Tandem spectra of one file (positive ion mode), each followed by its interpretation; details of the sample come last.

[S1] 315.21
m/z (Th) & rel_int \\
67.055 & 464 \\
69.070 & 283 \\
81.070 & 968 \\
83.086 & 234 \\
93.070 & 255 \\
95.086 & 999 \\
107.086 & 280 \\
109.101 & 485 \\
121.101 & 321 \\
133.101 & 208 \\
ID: Low-mass fragments fit 109.101 C8H13+, 107.086 C8H11+, 95.086 C7H11+, 93.070 C7H9+, 83.086 C6H11+, 81.070 C6H9+, 69.070 C5H9+, 67.055 C5H7+. Eluted at 270 s.

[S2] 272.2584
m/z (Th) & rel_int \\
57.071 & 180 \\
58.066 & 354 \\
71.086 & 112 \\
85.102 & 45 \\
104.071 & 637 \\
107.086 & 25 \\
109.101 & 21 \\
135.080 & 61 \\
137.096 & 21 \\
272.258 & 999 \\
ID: Low-mass fragments fit 104.071 C4H10NO2+, 85.102 C6H13+, 71.086 C5H11+. Eluted at 270 s.

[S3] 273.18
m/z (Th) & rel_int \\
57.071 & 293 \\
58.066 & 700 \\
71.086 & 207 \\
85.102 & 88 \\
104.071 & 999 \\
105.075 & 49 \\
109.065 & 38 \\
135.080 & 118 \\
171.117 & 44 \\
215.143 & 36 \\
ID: Low-mass fragments fit 104.071 C4H10NO2+, 85.102 C6H13+, 71.086 C5H11+, 58.066 C3H8N+. Eluted at 270 s.

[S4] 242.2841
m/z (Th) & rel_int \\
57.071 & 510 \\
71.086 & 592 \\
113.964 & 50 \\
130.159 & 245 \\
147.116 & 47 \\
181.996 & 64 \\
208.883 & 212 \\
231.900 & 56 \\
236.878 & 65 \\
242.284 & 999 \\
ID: Low-mass fragments fit 130.159 C8H20N+, 71.086 C5H11+, 57.071 C4H9+. Eluted at 271 s.

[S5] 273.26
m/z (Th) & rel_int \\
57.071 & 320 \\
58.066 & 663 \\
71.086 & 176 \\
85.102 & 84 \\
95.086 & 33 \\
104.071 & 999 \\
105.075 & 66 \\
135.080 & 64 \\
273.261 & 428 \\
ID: Low-mass fragments fit 85.102 C6H13+, 71.086 C5H11+, 58.066 C3H8N+, 57.071 C4H9+. Eluted at 271 s.

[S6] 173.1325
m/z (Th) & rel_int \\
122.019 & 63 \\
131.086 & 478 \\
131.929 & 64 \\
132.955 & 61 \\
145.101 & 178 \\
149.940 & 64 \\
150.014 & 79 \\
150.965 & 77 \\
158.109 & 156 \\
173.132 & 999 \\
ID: Low-mass fragments fit 145.101 C11H13+, 131.086 C10H11+. Eluted at 272 s.

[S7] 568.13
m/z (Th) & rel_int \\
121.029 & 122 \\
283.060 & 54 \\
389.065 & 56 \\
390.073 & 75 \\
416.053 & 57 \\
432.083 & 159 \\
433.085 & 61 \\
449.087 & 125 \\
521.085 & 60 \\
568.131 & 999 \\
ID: Unassigned. Eluted at 272 s.

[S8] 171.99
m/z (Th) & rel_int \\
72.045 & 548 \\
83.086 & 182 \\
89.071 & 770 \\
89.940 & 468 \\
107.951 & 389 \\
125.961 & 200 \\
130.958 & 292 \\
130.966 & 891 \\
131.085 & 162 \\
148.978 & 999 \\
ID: Likely inorganic or metal-containing ion. Confidence 0.80. Eluted at 275 s.

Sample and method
Organism or sample type: Euphorbiaceae
Acquired on: Q-Exactive Plus
Preparation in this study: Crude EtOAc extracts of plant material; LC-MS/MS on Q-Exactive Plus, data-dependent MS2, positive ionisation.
Material: plant crude extract
Extract: ethyl acetate
Method: Q-Exactive Plus, ddMS2, positive mode
Setting: New Caledonia
Study: New Caledonian Euphorbiaceae part2
